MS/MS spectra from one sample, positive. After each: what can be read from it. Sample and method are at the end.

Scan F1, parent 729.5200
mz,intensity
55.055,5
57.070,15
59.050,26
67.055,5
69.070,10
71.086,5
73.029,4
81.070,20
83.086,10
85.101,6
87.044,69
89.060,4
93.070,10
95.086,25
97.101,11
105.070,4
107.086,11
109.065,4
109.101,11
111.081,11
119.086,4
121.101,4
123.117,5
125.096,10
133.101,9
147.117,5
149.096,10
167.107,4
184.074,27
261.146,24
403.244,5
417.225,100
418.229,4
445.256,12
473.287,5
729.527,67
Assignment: By mass alone: 147.117 C11H15+, 109.101 C8H13+, 107.086 C8H11+, 97.101 C7H13+, 95.086 C7H11+, 93.070 C7H9+, 87.044 C4H7O2+, 85.101 C6H13+, 83.086 C6H11+, 81.070 C6H9+, 71.086 C5H11+, 69.070 C5H9+, 59.050 C3H7O+, 57.070 C4H9+, 55.055 C4H7+. Elutes at 7.0 min.

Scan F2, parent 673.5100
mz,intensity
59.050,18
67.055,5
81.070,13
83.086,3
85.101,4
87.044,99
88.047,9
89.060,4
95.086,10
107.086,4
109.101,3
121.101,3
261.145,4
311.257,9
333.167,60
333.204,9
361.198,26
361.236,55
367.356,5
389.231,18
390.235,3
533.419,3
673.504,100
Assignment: By mass alone: 95.086 C7H11+, 87.044 C4H7O2+, 81.070 C6H9+, 59.050 C3H7O+. Elutes at 7.0 min.

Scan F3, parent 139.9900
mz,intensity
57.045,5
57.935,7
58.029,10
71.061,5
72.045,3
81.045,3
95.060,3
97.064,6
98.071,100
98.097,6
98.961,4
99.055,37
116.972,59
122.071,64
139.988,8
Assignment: No confident match or formula. Elutes at 7.0 min.

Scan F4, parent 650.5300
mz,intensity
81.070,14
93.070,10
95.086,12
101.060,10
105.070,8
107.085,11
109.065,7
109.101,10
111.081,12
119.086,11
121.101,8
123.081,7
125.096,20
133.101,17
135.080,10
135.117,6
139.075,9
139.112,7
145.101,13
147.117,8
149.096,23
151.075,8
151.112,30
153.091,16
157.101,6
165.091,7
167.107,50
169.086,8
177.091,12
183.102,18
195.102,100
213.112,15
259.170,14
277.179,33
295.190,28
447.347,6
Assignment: By mass alone: 157.101 C12H13+, 147.117 C11H15+, 145.101 C11H13+, 135.117 C10H15+, 119.086 C9H11+, 109.101 C8H13+, 107.085 C8H11+, 105.070 C8H9+, 95.086 C7H11+, 93.070 C7H9+, 81.070 C6H9+. Ranked ion formulas (unconfirmed): C34H72N3O8+ (score 0.15, explains 100%). Elutes at 7.0 min.

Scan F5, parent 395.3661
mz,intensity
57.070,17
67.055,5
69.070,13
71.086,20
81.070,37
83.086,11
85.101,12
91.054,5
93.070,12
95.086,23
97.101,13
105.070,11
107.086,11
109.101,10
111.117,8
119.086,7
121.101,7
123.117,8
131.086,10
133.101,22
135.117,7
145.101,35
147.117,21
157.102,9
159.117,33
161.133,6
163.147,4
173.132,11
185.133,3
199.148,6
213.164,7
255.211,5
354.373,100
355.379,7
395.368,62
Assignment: Ion C29H47+, likely [M+H-2H2O]+ of C29H50O2; structure open. Class: Steroids and steroid derivatives. A better scan would help confirm this. Confidence 0.80. Elutes at 7.0 min.
Peaks: 57.070 = C4H9+; 67.055 = C5H7+; 69.070 = C5H9+; 71.086 = C5H11+; 81.070 = C6H9+; 83.086 = C6H11+; 85.101 = C6H13+; 91.054 = C7H7+; 93.070 = C7H9+; 95.086 = C7H11+; 97.101 = C7H13+; 105.070 = C8H9+; 107.086 = C8H11+; 109.101 = C8H13+; 111.117 = C8H15+; 119.086 = C9H11+; 123.117 = C9H15+; 131.086 = C10H11+; 135.117 = C10H15+; 145.101 = C11H13+; 147.117 = C11H15+; 157.102 = C12H13+; 159.117 = C12H15+; 161.133 = C12H17+; 163.147 = C12H19+; 173.132 = C13H17+; 199.148 = C15H19+; 213.164 = C16H21+; 255.211 = C19H27+; 395.368 = C29H47+ precursor

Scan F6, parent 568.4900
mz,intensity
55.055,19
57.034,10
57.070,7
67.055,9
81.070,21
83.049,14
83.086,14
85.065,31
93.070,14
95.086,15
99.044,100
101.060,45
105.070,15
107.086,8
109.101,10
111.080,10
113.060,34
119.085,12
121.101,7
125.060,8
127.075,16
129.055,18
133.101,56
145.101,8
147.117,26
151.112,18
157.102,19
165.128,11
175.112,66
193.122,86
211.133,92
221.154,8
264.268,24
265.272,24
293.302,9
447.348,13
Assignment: By mass alone: 165.128 C11H17O+, 157.102 C12H13+, 147.117 C11H15+, 145.101 C11H13+, 119.085 C9H11+, 109.101 C8H13+, 107.086 C8H11+, 105.070 C8H9+, 95.086 C7H11+, 93.070 C7H9+, 83.086 C6H11+, 81.070 C6H9+, 67.055 C5H7+, 57.070 C4H9+, 57.034 C3H5O+, 55.055 C4H7+. Ranked ion formulas (unconfirmed): C34H66NO5+ (score 0.35, explains 96%). Elutes at 7.1 min.

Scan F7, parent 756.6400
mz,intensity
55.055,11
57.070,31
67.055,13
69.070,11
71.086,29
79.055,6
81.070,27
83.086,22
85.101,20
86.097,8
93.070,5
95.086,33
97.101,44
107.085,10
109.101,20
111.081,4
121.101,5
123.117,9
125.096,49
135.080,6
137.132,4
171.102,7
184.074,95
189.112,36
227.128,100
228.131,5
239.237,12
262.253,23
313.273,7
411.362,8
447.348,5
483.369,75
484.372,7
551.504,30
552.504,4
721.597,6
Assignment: By mass alone: 123.117 C9H15+, 109.101 C8H13+, 107.085 C8H11+, 97.101 C7H13+, 95.086 C7H11+, 93.070 C7H9+, 86.097 C5H12N+, 85.101 C6H13+, 83.086 C6H11+, 81.070 C6H9+, 79.055 C6H7+, 71.086 C5H11+, 69.070 C5H9+, 67.055 C5H7+, 57.070 C4H9+, 55.055 C4H7+. Elutes at 7.1 min.

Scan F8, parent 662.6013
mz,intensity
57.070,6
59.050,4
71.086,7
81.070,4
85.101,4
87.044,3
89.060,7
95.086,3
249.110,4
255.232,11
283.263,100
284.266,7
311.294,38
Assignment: By mass alone: 89.060 C4H9O2+, 71.086 C5H11+, 57.070 C4H9+. Elutes at 7.1 min.

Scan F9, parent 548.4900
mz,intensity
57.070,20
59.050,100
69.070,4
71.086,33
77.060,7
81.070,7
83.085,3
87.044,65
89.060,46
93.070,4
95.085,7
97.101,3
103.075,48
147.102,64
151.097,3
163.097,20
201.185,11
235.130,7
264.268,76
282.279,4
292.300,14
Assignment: By mass alone: 95.085 C7H11+, 89.060 C4H9O2+, 87.044 C4H7O2+, 81.070 C6H9+, 77.060 C3H9O2+, 71.086 C5H11+, 59.050 C3H7O+, 57.070 C4H9+. Ranked ion formulas (unconfirmed): C31H66NO6+ (score 0.26, explains 97%). Elutes at 7.1 min.

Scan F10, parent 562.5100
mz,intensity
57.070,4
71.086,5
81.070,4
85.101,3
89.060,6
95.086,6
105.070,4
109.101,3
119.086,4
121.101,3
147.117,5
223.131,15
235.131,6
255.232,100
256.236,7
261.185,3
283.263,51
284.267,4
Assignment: By mass alone: 95.086 C7H11+, 89.060 C4H9O2+, 71.086 C5H11+. Elutes at 7.1 min.

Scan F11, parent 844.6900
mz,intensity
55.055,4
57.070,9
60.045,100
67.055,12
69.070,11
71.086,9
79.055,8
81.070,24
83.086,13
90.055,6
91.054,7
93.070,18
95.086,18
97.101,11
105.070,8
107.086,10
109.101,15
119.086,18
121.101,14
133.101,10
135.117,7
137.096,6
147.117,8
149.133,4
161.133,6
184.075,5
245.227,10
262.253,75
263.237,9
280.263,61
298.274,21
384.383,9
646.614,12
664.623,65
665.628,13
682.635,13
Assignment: A weak lead: HexCer 42:1;O4, C48H93NO10, [M+H]+. Confidence 0.63. Elutes at 7.1 min.
Peaks: 57.070 = C4H9+; 60.045 = C2H6NO+; 67.055 = C5H7+; 69.070 = C5H9+; 71.086 = C5H11+; 79.055 = C6H7+; 81.070 = C6H9+; 83.086 = C6H11+; 90.055 = C3H8NO2+; 91.054 = C7H7+; 93.070 = C7H9+; 95.086 = C7H11+; 97.101 = C7H13+; 105.070 = C8H9+; 107.086 = C8H11+; 109.101 = C8H13+; 119.086 = C9H11+; 135.117 = C10H15+; 137.096 = C9H13O+; 147.117 = C11H15+; 161.133 = C12H17+; 184.075 = C12H10NO+; 245.227 = C18H29+; 262.253 = C18H32N+; 263.237 = C18H31O+; 280.263 = C18H34NO+; 298.274 = C18H36NO2+; 384.383 = C24H50NO2+; 646.614 = C42H80NO3+; 664.623 = C42H82NO4+; 682.635 = C42H84NO5+

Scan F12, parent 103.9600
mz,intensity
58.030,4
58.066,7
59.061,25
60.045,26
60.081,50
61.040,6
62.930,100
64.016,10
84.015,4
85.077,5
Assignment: No annotation. Elutes at 7.1 min.

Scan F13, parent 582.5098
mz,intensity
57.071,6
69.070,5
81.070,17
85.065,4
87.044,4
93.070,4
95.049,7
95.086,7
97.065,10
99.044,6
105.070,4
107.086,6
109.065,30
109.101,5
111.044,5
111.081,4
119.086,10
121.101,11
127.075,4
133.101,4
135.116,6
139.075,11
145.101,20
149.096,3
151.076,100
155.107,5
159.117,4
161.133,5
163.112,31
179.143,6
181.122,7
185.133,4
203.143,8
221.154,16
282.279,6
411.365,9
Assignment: Ranked ion formulas (unconfirmed): C35H68NO5+ (score 0.80, explains 96%). The first would be C35H64O5 as [M+NH4]+. Assuming C35H68NO5+: fragment formulas: 282.279 C18H36NO+, 221.154 C14H21O2+, 203.143 C14H19O+, 185.133 C14H17+, 181.122 C11H17O2+, 179.143 C12H19O+, 163.112 C11H15O+, 161.133 C12H17+, 155.107 C9H15O2+, 151.076 C9H11O2+, 145.101 C11H13+, 139.075 C8H11O2+, 135.116 C10H15+, 119.086 C9H11+, 111.044 C6H7O2+, 109.101 C8H13+, 109.065 C7H9O+, 107.086 C8H11+, 105.070 C8H9+, 99.044 C5H7O2+, 97.065 C6H9O+, 95.086 C7H11+, 95.049 C6H7O+, 93.070 C7H9+, 81.070 C6H9+, 69.070 C5H9+, 57.071 C4H9+. Elutes at 7.1 min.

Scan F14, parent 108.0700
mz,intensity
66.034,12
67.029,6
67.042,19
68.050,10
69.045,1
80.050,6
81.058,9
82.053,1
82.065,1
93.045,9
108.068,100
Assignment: By mass alone: 93.045 C5H5N2+, 80.050 C5H6N+, 68.050 C4H6N+, 67.029 C3H3N2+, 66.034 C4H4N+. Elutes at 7.1 min.

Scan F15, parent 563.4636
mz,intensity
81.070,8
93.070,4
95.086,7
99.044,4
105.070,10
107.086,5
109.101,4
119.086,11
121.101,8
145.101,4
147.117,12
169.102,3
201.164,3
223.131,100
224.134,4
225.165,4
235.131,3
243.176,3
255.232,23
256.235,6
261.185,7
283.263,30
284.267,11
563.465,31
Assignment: Ion formula probably C33H64NaO5+. This ion alone may not settle the call. Confidence 0.69. Elutes at 7.1 min.
Peaks: 81.070 = C6H9+; 95.086 = C7H11+; 99.044 = C5H7O2+; 105.070 = C8H9+; 107.086 = C8H11+; 109.101 = C8H13+; 119.086 = C9H11+; 147.117 = C11H15+; 223.131 = C11H20NaO3+; 255.232 = C16H31O2+; 261.185 = C17H25O2+; 283.263 = C18H35O2+; 563.465 = C33H64NaO5+ precursor

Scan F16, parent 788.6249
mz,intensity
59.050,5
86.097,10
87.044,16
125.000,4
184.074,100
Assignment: By mass alone: 87.044 C4H7O2+, 86.097 C5H12N+. Elutes at 7.1 min.

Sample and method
Species: Homo sapiens
Mass spectrometer: Q Exactive
Method: C18 positive ESI, Q Exactive
Material: vagina
Extract: ethanol-water (9:1)
Clinical group: healthy
Dataset: Amerindians UrbanizationGradient
